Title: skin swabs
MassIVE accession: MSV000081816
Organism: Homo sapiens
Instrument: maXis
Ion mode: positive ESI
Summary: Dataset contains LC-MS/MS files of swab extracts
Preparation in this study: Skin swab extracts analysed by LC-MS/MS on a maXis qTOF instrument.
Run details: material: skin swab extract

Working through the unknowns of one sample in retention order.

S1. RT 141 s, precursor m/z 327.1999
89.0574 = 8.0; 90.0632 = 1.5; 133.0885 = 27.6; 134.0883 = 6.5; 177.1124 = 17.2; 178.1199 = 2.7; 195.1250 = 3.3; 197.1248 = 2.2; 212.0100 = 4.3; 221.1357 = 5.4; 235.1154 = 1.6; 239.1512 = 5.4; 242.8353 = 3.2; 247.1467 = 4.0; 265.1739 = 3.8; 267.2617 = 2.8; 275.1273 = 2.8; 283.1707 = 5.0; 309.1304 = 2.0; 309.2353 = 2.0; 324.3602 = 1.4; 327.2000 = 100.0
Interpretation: The ion is C14H31O8+. A better scan would help confirm this.

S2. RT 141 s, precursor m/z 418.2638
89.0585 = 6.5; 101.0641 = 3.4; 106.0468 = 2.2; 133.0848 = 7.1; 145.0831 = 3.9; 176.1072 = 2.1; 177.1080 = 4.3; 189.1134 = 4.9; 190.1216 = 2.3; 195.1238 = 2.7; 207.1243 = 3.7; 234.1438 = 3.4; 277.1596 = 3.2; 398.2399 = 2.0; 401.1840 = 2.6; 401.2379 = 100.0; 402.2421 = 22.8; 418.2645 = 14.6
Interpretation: Likely formula C17H36O10 ([M+NH4]+, ion C17H40NO10+). Likely class: Glycerolipids. Confidence 0.84.
Chance of each structure for C17H36O10 [M+NH4]+: OCCOCCOCCOCCOCC(O)COCCOCCOCCO (in silico): 0.06 | OCCOCCOCCOCCOCCOCC(O)COCCOCCO (in silico): 0.05 | none of these: 0.89

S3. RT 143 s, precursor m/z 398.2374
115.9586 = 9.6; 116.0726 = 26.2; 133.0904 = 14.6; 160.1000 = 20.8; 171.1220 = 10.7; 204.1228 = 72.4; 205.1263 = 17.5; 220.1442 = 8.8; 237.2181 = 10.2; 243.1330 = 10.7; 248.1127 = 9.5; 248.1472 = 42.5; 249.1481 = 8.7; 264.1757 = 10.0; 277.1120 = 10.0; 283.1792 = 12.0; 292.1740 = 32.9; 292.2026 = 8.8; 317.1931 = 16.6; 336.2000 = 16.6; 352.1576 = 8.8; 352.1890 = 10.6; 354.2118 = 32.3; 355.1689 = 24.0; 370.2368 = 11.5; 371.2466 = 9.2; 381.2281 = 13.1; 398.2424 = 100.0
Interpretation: The ion is C17H36NO9+. A better scan would help confirm this.

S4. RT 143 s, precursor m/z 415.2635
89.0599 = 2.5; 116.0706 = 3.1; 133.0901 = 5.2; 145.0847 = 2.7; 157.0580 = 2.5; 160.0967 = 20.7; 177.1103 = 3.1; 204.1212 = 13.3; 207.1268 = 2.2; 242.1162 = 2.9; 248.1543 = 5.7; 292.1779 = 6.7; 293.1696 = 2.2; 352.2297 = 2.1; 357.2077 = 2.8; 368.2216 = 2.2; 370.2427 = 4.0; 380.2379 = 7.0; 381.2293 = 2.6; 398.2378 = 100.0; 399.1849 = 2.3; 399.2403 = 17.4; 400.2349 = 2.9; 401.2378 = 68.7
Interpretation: Best ion formula, uncertain: C17H39N2O9+. This ion alone may not settle the call. Confidence 0.90.

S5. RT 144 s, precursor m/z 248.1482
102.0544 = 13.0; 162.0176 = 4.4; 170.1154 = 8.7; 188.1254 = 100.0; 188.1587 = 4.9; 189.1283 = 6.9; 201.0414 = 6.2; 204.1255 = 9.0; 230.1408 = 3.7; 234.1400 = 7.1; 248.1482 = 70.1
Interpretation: The ion is C11H22NO5+. A better scan would help confirm this.

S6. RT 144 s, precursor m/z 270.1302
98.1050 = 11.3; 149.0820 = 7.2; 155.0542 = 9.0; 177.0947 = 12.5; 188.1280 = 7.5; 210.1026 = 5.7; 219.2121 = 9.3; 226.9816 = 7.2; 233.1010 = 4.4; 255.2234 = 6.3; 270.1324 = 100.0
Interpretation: The ion is C11H21NNaO5+. This ion alone may not settle the call.

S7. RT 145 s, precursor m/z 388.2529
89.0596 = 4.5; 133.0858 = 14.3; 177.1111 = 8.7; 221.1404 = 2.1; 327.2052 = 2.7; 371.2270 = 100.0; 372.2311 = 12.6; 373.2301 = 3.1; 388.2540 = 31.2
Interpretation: Likely Octaethylene glycol, OCCOCCOCCOCCOCCOCCOCCOCCO (C16H34O9, [M+NH4]+). Likely class: Organooxygen compounds. Confidence 0.89.
Chance of each structure for C16H34O9 [M+NH4]+: Octaethylene glycol, OCCOCCOCCOCCOCCOCCOCCOCCO: 0.89 | none of these: 0.11

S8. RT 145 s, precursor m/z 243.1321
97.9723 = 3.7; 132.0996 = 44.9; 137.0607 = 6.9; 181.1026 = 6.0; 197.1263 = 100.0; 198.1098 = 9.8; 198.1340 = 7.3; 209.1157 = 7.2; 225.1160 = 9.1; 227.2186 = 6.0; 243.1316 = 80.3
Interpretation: Likely formula C11H18N2O4 ([M+H]+, ion C11H19N2O4+). A better scan would help confirm this. Confidence 0.87.
Chance of each structure for C11H18N2O4 [M+H]+: Pyroglutamylleucine, CC(C)CC(NC(=O)C1CCC(=O)N1)C(=O)O: 0.36 | PyroglutamylIsoleucine, CCC(C)C(NC(=O)C1CCC(=O)N1)C(=O)O: 0.17 | 2-[(5-oxopyrrolidine-2-carbonyl)amino]hexanoic acid, CCCCC(NC(=O)C1CCC(=O)N1)C(=O)O: 0.10 | none of these: 0.37

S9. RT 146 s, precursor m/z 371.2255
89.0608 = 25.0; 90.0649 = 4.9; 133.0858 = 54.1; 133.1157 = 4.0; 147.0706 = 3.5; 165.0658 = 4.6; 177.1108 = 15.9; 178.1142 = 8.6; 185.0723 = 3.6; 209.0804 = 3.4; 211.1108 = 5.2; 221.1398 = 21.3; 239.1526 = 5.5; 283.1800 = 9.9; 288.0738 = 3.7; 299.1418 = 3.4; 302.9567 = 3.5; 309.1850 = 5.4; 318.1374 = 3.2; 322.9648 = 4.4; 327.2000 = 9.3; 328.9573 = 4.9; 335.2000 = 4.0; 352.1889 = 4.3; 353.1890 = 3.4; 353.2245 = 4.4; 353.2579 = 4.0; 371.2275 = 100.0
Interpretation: The ion is C16H35O9+. A better scan would help confirm this. Confidence 0.94.

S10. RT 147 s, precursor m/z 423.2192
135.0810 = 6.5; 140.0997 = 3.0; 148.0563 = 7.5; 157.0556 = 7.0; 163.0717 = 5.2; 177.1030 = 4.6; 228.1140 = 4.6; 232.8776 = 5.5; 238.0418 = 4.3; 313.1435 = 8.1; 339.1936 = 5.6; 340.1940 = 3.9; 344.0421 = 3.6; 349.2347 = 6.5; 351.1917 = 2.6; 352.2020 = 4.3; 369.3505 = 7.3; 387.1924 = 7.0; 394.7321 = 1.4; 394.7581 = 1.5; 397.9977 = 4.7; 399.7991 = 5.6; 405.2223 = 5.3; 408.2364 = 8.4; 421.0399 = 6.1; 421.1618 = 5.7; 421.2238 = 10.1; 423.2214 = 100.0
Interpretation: Best ion formula, uncertain: C17H36NaO10+. This ion alone may not settle the call.

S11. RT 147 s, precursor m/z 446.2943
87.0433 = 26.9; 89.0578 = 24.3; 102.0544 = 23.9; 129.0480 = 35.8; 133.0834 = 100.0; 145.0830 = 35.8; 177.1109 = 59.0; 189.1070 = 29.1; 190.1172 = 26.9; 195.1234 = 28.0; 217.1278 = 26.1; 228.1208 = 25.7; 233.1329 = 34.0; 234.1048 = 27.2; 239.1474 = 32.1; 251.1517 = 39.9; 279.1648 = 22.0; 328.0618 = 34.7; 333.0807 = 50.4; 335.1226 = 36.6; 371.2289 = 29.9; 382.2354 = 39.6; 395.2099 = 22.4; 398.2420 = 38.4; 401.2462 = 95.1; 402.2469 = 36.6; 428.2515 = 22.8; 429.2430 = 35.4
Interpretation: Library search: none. No formula scored well. Small ions: 102.0544 C4H8NO2+, 89.0578 C4H9O2+, 87.0433 C4H7O2+.

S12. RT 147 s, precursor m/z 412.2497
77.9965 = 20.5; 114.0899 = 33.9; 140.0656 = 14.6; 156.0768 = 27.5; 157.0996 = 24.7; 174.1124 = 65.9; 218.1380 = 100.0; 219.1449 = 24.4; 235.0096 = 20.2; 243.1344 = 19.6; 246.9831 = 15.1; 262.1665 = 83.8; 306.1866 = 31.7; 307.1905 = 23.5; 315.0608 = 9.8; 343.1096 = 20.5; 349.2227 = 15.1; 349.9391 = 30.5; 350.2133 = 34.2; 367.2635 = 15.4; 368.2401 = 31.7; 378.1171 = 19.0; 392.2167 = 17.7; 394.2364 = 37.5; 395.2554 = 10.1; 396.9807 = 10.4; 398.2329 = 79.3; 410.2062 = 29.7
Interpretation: Best ion formula, uncertain: C18H38NO9+. This ion alone may not settle the call. Confidence 0.78.

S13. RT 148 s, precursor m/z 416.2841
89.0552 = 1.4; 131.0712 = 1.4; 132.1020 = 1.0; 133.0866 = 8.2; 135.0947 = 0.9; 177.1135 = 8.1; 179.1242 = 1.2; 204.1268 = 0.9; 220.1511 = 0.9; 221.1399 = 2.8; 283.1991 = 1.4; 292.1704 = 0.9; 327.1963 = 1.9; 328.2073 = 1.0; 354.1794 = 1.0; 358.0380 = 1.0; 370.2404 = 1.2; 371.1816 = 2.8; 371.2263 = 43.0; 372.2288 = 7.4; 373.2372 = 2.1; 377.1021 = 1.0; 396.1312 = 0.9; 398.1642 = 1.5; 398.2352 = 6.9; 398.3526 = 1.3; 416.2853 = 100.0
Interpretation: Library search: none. Ranked ion formulas (unconfirmed): C22H42NO4S+ (score 0.26, explains 70%). Mass differences fit C2H7N to 371.2263.

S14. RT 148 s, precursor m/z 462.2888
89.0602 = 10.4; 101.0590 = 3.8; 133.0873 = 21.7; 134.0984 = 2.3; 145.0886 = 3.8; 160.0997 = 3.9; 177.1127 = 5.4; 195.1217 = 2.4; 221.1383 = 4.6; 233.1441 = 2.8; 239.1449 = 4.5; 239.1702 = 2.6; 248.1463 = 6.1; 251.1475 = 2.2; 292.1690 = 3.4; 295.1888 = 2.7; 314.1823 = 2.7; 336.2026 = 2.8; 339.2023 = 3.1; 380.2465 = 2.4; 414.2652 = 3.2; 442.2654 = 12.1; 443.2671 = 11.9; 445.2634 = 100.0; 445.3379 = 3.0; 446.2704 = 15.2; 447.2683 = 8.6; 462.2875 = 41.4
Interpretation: Likely formula C19H40O11 ([M+NH4]+, ion C19H44NO11+). Likely class: Glycerolipids. Confidence 0.82.
Chance of each structure for C19H40O11 [M+NH4]+: OCCOCCOCCOCCOCCOCC(O)COCCOCCOCCO (in silico): 0.09 | OCCOCCOCCOCCOCC(O)COCCOCCOCCOCCO (in silico): 0.07 | none of these: 0.84

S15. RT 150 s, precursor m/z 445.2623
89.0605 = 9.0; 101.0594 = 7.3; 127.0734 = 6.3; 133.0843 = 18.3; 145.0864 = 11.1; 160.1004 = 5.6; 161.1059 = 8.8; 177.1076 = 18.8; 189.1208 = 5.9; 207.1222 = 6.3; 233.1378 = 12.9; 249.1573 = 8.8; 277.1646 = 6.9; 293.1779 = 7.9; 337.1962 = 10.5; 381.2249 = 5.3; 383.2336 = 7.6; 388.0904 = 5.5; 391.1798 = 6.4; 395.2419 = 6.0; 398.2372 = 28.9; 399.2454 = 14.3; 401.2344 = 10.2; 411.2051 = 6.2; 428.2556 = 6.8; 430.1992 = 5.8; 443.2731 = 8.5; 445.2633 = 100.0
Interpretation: The ion is C19H41O11+. This ion alone may not settle the call.

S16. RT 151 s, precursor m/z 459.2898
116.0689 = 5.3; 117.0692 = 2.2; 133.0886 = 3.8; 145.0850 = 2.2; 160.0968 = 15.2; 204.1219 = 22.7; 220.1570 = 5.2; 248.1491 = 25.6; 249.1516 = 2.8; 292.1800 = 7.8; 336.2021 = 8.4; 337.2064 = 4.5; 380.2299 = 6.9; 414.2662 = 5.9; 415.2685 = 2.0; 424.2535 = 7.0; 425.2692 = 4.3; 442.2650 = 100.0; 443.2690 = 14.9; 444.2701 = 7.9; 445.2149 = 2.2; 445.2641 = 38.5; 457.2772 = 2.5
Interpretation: Best ion formula, uncertain: C19H43N2O10+. This ion alone may not settle the call. Confidence 0.63.

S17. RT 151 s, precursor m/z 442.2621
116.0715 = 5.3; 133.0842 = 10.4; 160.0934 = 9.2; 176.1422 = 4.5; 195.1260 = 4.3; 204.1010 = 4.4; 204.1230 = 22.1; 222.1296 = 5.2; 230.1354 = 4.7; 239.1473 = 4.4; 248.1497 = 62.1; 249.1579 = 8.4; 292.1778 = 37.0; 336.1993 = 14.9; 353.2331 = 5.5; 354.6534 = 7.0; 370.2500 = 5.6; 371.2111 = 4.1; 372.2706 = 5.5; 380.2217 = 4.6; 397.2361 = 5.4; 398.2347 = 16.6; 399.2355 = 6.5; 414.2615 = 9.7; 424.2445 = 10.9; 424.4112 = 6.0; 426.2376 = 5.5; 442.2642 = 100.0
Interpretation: Likely formula C19H39NO10 ([M+H]+, ion C19H40NO10+). A better scan would help confirm this. Confidence 0.78.
Chance of each structure for C19H39NO10 [M+H]+: O=CN(CCOCCOCCOCCO)CCOCCOCCOCCOCCO (in silico): 0.13 | none of these: 0.87

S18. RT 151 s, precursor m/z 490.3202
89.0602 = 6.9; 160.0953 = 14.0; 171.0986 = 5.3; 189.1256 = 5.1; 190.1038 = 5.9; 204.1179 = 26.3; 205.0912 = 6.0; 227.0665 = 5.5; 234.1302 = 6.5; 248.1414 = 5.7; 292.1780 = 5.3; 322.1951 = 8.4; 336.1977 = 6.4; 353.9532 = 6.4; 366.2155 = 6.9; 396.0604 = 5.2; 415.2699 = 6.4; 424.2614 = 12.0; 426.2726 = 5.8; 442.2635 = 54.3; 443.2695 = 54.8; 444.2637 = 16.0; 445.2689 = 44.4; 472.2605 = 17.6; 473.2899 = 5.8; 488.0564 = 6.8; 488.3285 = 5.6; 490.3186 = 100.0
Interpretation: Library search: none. No formula scored well. Mass differences fit NH3 to 473.2899. Small ions: 89.0602 C4H9O2+.

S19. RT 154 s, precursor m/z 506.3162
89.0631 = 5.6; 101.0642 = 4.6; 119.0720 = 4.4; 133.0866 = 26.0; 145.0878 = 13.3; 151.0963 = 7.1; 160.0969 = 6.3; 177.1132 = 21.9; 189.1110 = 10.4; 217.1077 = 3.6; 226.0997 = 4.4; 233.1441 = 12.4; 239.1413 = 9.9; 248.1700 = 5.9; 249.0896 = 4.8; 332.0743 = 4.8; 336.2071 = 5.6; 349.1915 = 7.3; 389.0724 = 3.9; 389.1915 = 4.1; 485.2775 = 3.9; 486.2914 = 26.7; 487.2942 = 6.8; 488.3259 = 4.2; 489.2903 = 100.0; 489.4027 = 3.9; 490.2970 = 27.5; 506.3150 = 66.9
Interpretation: Likely formula C21H44O12 ([M+NH4]+, ion C21H48NO12+). Likely class: Glycerolipids. A better scan would help confirm this. Confidence 0.85.
Chance of each structure for C21H44O12 [M+NH4]+: OCCOCCOCCOCCOCCOCC(O)COCCOCCOCCOCCO (in silico): 0.06 | OCCOCCOCCOCCOCCOCCOCC(O)COCCOCCOCCO (in silico): 0.04 | none of these: 0.90
